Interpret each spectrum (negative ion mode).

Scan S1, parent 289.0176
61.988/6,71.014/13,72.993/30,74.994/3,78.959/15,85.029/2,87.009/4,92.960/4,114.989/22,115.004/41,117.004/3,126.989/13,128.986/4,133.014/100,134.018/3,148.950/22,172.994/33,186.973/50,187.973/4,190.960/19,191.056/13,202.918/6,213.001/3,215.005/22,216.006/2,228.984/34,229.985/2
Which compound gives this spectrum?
Fragments with one fitting formula: 115.004 C4H3O4-, 72.993 C2HO3-, 71.014 C3H3O2-. Collision energy 27.5.

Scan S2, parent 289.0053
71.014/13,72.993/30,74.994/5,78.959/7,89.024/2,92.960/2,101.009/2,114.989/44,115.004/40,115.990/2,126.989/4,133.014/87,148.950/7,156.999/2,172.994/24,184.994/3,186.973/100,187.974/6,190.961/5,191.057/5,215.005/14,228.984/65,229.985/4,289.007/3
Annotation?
Neutral losses: C2H4O2 to 228.984, C2H2O3 to 215.005. Fragments with one fitting formula: 72.993 C2HO3-, 71.014 C3H3O2-. Collision energy 27.5.

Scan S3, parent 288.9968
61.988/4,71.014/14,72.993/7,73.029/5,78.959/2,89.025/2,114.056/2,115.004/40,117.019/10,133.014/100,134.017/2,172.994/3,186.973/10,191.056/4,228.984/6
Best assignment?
Formula candidates: C6H10O11P- 0.88. The first would be C6H11O11P as [M-H]-. Under C6H10O11P-: main product ions: 133.014 C4H5O5-, 117.019 C4H5O4-, 115.004 C4H3O4-, 73.029 C3H5O2-, 72.993 C2HO3-, 71.014 C3H3O2-. Collision energy 27.5.

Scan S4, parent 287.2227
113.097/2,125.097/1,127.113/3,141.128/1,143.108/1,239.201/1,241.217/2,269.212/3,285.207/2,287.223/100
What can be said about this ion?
Ion formula C16H31O4-; adduct and structure open. Class: Fatty Acyls. Confidence 1.00. Collision energy 27.5.
Annotated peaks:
  113.097: C7H13O- (C9H18O3 lost)
  125.097: C8H13O- (C8H18O3 lost)
  127.113: C8H15O- (C8H16O3 lost)
  141.128: C9H17O- (C7H14O3 lost)
  143.108: C8H15O2- (C8H16O2 lost)
  241.217: C15H29O2- (CH2O2 lost)
  287.223: C16H31O4- precursor

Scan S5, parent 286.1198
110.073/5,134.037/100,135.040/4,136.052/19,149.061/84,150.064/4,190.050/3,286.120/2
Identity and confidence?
Tentatively COc1cc(C=CC(=O)NCCc2cnc[nH]2)ccc1O (C15H17N3O3, [M-H]-). Confidence 0.64. Collision energy 27.5.
Annotated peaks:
  110.073: C5H8N3- (C10H8O3 lost)
  134.037: C8H6O2-•
  136.052: C6H6N3O- (C9H10O2 lost)
  149.061: C9H9O2- (C6H7N3O lost)
  286.120: C15H16N3O3- precursor
Structure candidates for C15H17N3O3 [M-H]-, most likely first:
  COc1cc(C=CC(=O)NCCc2cnc[nH]2)ccc1O: 0.64
  something else: 0.36

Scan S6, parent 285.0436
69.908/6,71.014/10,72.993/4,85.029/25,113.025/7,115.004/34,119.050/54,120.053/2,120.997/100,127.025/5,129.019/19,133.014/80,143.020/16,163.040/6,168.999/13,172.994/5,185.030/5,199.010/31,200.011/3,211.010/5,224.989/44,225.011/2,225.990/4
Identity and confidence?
Formula candidates: C12H13O6S- 0.36. Fragments with one fitting formula: 115.004 C4H3O4-, 113.025 C5H5O3-, 85.029 C4H5O2-, 71.014 C3H3O2-. Collision energy 27.5.

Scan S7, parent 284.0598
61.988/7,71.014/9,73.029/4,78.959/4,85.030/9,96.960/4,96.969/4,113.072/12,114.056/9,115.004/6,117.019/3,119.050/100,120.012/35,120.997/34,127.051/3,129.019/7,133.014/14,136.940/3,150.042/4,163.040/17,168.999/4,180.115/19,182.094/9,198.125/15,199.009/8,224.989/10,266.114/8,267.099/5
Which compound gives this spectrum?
C12H14NO5S-; most likely C12H15NO5S as [M-H]-. No structure assigned. Confidence 0.72. Collision energy 27.5.
Annotated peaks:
  71.014: C3H3O2-
  85.030: C4H5O2- (C8H9NO3S lost)
  96.960: HO4S- (C12H13NO lost)
  114.056: C5H8NO2- (C7H6O3S lost)
  115.004: C4H3O4- (C8H11NOS lost)
  119.050: C8H7O- (C4H7NO4S lost)
  120.012: C3H6NO2S- (C9H8O3 lost)
  120.997: C3H5O3S- (C9H9NO2 lost)
  129.019: C5H5O4- (C7H9NOS lost)
  133.014: C4H5O5- (C8H9NS lost)
  150.042: C4H8NO5- (C8H6S lost)
  163.040: C9H7O3- (C3H7NO2S lost)

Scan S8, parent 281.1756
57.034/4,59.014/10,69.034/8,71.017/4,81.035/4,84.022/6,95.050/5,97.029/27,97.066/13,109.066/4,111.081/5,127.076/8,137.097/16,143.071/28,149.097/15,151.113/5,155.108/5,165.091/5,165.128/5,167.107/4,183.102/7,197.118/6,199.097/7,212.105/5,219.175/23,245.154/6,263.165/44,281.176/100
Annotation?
Ion formula C16H25O4-; adduct and structure open. Confidence 1.00. Collision energy 27.5.
Annotated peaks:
  57.034: C3H5O-
  59.014: C2H3O2-
  69.034: C4H5O-
  81.035: C5H5O-
  95.050: C6H7O- (C10H18O3 lost)
  97.029: C5H5O2- (C11H20O2 lost)
  97.066: C6H9O- (C10H16O3 lost)
  109.066: C7H9O- (C9H16O3 lost)
  111.081: C7H11O- (C9H14O3 lost)
  127.076: C7H11O2- (C9H14O2 lost)
  137.097: C9H13O- (C7H12O3 lost)
  143.071: C7H11O3- (C9H14O lost)
  149.097: C10H13O- (C6H12O3 lost)
  151.113: C10H15O- (C6H10O3 lost)
  155.108: C9H15O2- (C7H10O2 lost)
  165.128: C11H17O- (C5H8O3 lost)
  167.107: C10H15O2- (C6H10O2 lost)
  183.102: C10H15O3- (C6H10O lost)
  197.118: C11H17O3- (C5H8O lost)
  199.097: C10H15O4- (C6H10 lost)
  281.176: C16H25O4- precursor

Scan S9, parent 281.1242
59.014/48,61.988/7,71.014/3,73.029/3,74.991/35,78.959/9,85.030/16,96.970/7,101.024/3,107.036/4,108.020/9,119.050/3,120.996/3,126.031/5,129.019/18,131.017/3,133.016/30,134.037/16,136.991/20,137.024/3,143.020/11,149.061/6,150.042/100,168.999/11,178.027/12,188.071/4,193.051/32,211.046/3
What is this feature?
Tentative composition C11H21O8-. Collision energy 27.5.

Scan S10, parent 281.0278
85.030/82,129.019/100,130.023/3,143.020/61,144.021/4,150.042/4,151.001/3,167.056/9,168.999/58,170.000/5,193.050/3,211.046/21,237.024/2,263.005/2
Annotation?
Formula candidates: C5H14O11P- 0.76. Under C5H14O11P-: assigned ions: 168.999 C3H5O8-, 143.020 C2H7O7-, 129.019 C5H5O4-, 85.030 C4H5O2-. Collision energy 27.5.

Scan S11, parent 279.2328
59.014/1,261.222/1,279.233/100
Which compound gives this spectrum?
Probably FA 18:2, C18H32O2, as [M-H]-. Confidence 0.81. Collision energy 27.5.
Annotated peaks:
  59.014: C2H3O2-
  279.233: C18H31O2- precursor

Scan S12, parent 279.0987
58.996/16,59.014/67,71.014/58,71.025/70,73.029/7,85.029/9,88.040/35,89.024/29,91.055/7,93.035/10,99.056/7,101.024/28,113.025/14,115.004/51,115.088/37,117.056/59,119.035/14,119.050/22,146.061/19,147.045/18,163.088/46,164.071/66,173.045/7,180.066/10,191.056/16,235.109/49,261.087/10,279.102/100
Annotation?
Neutral losses: CO2 to 235.109. Fragments with one fitting formula: 146.061 C9H8NO-, 117.056 C5H9O3-, 115.088 C5H11N2O-, 115.004 C4H3O4-, 113.025 C5H5O3-, 101.024 C4H5O3-, 99.056 C4H7N2O-, 93.035 C6H5O-, 91.055 C7H7-, 89.024 C3H5O3-, 88.040 C3H6NO2-, 85.029 C4H5O2-, 73.029 C3H5O2-, 71.025 C2H3N2O-, 71.014 C3H3O2-, 59.014 C2H3O2-. Collision energy 27.5.

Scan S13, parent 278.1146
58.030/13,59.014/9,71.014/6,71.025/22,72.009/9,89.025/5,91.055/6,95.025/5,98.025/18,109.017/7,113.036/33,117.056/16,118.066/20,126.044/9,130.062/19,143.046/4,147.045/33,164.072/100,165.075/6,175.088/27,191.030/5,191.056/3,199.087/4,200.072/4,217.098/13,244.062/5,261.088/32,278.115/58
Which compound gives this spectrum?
Likely asparaginyl-phenylalanine, NC(=O)CC(N)C(=O)NC(Cc1ccccc1)C(=O)O or a close isomer (C13H17N3O4, [M-H]-). Class: Carboxylic acids and derivatives. Confidence 0.85. Collision energy 27.5.
Annotated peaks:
  58.030: C2H4NO-
  59.014: C2H3O2-
  71.014: C3H3O2-
  71.025: C2H3N2O-
  72.009: C2H2NO2-
  89.025: C3H5O3- (C10H11N3O lost)
  91.055: C7H7- (C6H9N3O4 lost)
  95.025: C4H3N2O- (C9H13NO3 lost)
  98.025: C4H4NO2- (C9H12N2O2 lost)
  113.036: C4H5N2O2- (C9H11NO2 lost)
  117.056: C5H9O3- (C8H7N3O lost)
  118.066: C8H8N- (C5H8N2O4 lost)
  130.062: C4H8N3O2- (C9H8O2 lost)
  143.046: C5H7N2O3- (C8H9NO lost)
  147.045: C9H7O2- (C4H9N3O2 lost)
  164.072: C9H10NO2- (C4H6N2O2 lost)
  175.088: C10H11N2O- (C3H5NO3 lost)
  200.072: C12H10NO2- (CH6N2O2 lost)
  217.098: C12H13N2O2- (CH3NO2 lost)
  278.115: C13H16N3O4- precursor
Structure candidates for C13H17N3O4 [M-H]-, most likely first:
  asparaginyl-phenylalanine, NC(=O)CC(N)C(=O)NC(Cc1ccccc1)C(=O)O: 0.85
  something else: 0.15

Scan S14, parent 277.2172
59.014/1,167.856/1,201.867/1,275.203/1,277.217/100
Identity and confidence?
Ion formula C18H29O2-; adduct and structure open. Collision energy 27.5.

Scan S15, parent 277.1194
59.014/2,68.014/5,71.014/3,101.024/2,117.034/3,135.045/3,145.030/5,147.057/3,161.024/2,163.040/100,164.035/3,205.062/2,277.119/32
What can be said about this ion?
Tentative composition C14H17N2O4-. Confidence 0.62. Collision energy 27.5.
Annotated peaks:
  68.014: C3H2NO-
  145.030: C9H5O2- (C5H12N2O2 lost)
  163.040: C9H7O3- (C5H10N2O lost)
  277.119: C14H17N2O4- precursor

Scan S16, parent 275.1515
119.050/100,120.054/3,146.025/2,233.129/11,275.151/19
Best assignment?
Likely Coumaroyl agmatine, NC(N)=NCCCCNC(=O)C=Cc1ccc(O)cc1 or a close isomer (C14H20N4O2, [M-H]-). Class: Cinnamic acids and derivatives. Confidence 0.72. Collision energy 27.5.
Annotated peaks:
  119.050: C8H7O- (C6H12N4O lost)
  233.129: C13H17N2O2- (CH2N2 lost)
  275.151: C14H19N4O2- precursor
Structure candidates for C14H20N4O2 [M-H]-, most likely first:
  Coumaroyl agmatine, NC(N)=NCCCCNC(=O)C=Cc1ccc(O)cc1: 0.48
  something else: 0.52

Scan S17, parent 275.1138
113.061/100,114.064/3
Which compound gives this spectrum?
C12H19O7-; most likely C12H20O7 as [M-H]-. No structure assigned. Confidence 0.83. Collision energy 27.5.
Annotated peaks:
  113.061: C6H9O2- (C6H10O5 lost)

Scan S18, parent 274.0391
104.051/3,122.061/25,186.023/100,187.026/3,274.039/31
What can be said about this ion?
C10H12NO6S-; most likely C10H13NO6S as [M-H]-. No structure assigned. Class: Benzene and substituted derivatives. Confidence 0.86. Collision energy 27.5.
Annotated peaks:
  122.061: C7H8NO- (C3H4O5S lost)
  186.023: C7H8NO3S- (C3H4O3 lost)
  274.039: C10H12NO6S- precursor
Structure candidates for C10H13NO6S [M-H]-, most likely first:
  2-hydroxy-3-[(2-methoxyphenyl)sulfonylamino]propanoic acid, COc1ccccc1S(=O)(=O)NCC(O)C(=O)O: 0.14
  2-hydroxy-3-[(3-methoxyphenyl)sulfonylamino]propanoic acid, COc1cccc(S(=O)(=O)NCC(O)C(=O)O)c1: 0.08
  something else: 0.78

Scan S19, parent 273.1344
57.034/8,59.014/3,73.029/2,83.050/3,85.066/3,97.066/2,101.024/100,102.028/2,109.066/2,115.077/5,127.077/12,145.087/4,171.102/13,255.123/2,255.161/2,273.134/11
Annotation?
Tentatively the lipid FA 13:2;O4 (C13H22O6, [M-H]-). Confidence 0.57. Collision energy 27.5.
Annotated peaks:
  57.034: C3H5O-
  101.024: C4H5O3- (C9H16O3 lost)
  115.077: C6H11O2- (C7H10O4 lost)
  127.077: C7H11O2- (C6H10O4 lost)
  171.102: C9H15O3- (C4H6O3 lost)
  273.134: C13H21O6- precursor

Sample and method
Species named by the depositors: Lycium chinense
MS platform: Q Exactive
Title: Reference metabolome of Lycium chinense, several tissues, redundant spectra removed
